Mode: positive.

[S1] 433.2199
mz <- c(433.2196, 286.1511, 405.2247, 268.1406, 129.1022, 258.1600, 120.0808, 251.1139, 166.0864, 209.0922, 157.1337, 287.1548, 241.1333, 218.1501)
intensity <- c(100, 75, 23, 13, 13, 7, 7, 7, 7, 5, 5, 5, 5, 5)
C20H29N6O5+; most likely C20H28N6O5 as [M+H]+. No structure assigned. RT 2.0 min.
Fragment ions: 433.2196 C20H29N6O5+ precursor; 405.2247 C19H29N6O4+; 286.1511 C11H20N5O4+; 268.1406 C11H18N5O3+; 258.1600 C15H20N3O+; 251.1139 C11H15N4O3+; 241.1333 C15H17N2O+; 218.1501 C9H20N3O3+; 209.0922 C10H13N2O3+; 166.0864 C9H12NO2+; 157.1337 C8H17N2O+

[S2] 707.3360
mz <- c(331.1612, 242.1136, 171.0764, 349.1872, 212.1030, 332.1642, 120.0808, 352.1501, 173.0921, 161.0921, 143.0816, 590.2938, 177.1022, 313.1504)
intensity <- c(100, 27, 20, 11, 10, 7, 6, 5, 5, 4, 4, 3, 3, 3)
By mass alone: 173.0921 C7H13N2O3+, 171.0764 C7H11N2O3+. RT 2.1 min.

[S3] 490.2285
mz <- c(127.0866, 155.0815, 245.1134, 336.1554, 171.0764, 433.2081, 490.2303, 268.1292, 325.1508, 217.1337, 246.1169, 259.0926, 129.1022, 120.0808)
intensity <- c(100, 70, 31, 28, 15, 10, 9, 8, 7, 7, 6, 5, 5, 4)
C23H32N5O7+; most likely C23H31N5O7 as [M+H]+. No structure assigned. Likely class: Polypeptides. RT 2.1 min.
Fragment ions: 490.2303 C23H32N5O7+ precursor; 433.2081 C21H29N4O6+; 336.1554 C16H22N3O5+; 325.1508 C14H21N4O5+; 268.1292 C12H18N3O4+; 259.0926 C10H15N2O6+; 245.1134 C10H17N2O5+; 217.1337 C13H17N2O+; 171.0764 C7H11N2O3+; 155.0815 C7H11N2O2+; 127.0866 C6H11N2O+

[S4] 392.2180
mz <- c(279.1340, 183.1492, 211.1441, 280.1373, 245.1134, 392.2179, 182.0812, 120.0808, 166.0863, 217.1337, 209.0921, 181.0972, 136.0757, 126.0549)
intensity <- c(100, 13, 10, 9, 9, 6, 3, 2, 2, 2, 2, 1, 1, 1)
Tentatively Ile-Pro-Tyr, CCC(C)C(N)C(=O)N1CCCC1C(=O)NC(Cc1ccc(O)cc1)C(=O)O or a related isomer (C20H29N3O5, [M+H]+). RT 2.1 min.
Fragment ions: 392.2179 C20H30N3O5+ precursor; 279.1340 C14H19N2O4+; 245.1134 C10H17N2O5+; 211.1441 C11H19N2O2+; 183.1492 C10H19N2O+
Chance of each structure for C20H29N3O5 [M+H]+: 16% Ile-Pro-Tyr, CCC(C)C(N)C(=O)N1CCCC1C(=O)NC(Cc1ccc(O)cc1)C(=O)O; 11% Leu-Pro-Tyr, CC(C)CC(N)C(=O)N1CCCC1C(=O)NC(Cc1ccc(O)cc1)C(=O)O; 73% none of these

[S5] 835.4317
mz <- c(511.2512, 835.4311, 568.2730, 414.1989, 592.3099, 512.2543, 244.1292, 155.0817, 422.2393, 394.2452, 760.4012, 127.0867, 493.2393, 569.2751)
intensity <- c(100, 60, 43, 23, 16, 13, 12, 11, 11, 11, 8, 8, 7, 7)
Ion formula probably C37H59N10O12+. RT 2.1 min.
Fragment ions: 835.4311 C37H59N10O12+ precursor; 760.4012 C35H54N9O10+; 568.2730 C24H38N7O9+; 244.1292 C10H18N3O4+; 155.0817 C7H11N2O2+; 127.0867 C6H11N2O+

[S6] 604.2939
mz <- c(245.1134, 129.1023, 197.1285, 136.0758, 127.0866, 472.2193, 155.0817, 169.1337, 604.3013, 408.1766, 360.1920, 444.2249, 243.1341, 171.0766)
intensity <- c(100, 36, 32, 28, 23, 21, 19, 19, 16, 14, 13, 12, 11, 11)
By mass alone: 171.0766 C7H11N2O3+, 169.1337 C9H17N2O+, 155.0817 C7H11N2O2+, 127.0866 C6H11N2O+. Formula candidates: C24H42N7O11+ (score 0.12, explains 100%). RT 2.1 min.

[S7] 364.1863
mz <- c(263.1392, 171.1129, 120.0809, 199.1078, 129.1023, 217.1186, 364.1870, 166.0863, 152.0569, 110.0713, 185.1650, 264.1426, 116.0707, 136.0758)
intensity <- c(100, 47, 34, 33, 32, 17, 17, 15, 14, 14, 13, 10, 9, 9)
Tentatively Thr-Pro-Phe, CC(O)C(N)C(=O)N1CCCC1C(=O)NC(Cc1ccccc1)C(=O)O or a related isomer (C18H25N3O5, [M+H]+). RT 2.1 min.
Fragment ions: 364.1870 C18H26N3O5+ precursor; 263.1392 C14H19N2O3+; 217.1186 C9H17N2O4+; 199.1078 C9H15N2O3+; 185.1650 C10H21N2O+; 171.1129 C8H15N2O2+; 166.0863 C9H12NO2+; 116.0707 C5H10NO2+; 110.0713 C5H8N3+
Chance of each structure for C18H25N3O5 [M+H]+: 29% Thr-Pro-Phe, CC(O)C(N)C(=O)N1CCCC1C(=O)NC(Cc1ccccc1)C(=O)O; 71% none of these

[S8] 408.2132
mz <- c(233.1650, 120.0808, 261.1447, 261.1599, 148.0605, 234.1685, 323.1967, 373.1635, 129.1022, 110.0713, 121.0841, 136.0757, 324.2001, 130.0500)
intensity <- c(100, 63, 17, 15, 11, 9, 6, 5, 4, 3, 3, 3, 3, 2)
Tentatively Phe-Leu-Glu, CC(C)CC(NC(=O)C(N)Cc1ccccc1)C(=O)NC(CCC(=O)O)C(=O)O or a related isomer (C20H29N3O6, [M+H]+). Likely class: Polypeptides. RT 2.1 min.
Fragment ions: 323.1967 C17H27N2O4+; 261.1599 C15H21N2O2+; 261.1447 C11H21N2O5+; 233.1650 C14H21N2O+; 148.0605 C5H10NO4+
Chance of each structure for C20H29N3O6 [M+H]+: 29% Phe-Leu-Glu, CC(C)CC(NC(=O)C(N)Cc1ccccc1)C(=O)NC(CCC(=O)O)C(=O)O; 11% Phe-Ile-Glu, CCC(C)C(NC(=O)C(N)Cc1ccccc1)C(=O)NC(CCC(=O)O)C(=O)O; 3% Ile-Phe-Glu, CCC(C)C(N)C(=O)NC(Cc1ccccc1)C(=O)NC(CCC(=O)O)C(=O)O; 57% none of these

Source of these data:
Sample origin: Pseudomonas sp. OV546
MS platform: Q Exactive
Strain: Pseudomonas sp. OV546
Extract: methanol-water (1:1)
Medium: R2A
Material: culture supernatant
Method: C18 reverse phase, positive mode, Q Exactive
Study: Populus trees 153 microbial isolates
Keywords: Populus tree, Plant-microbiome
